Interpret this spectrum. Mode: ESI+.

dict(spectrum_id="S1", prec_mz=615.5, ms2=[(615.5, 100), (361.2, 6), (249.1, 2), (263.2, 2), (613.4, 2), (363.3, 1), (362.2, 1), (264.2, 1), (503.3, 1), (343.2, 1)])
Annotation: Ion formula probably C36H64NaO6+. Estimated probability 0.58. Observed at 11.7 min.

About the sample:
Organism or sample type: Cyanobacteria
Acquired on: maXis
Method: maXis instrument
Project: Cyanobacterial collection Plate31
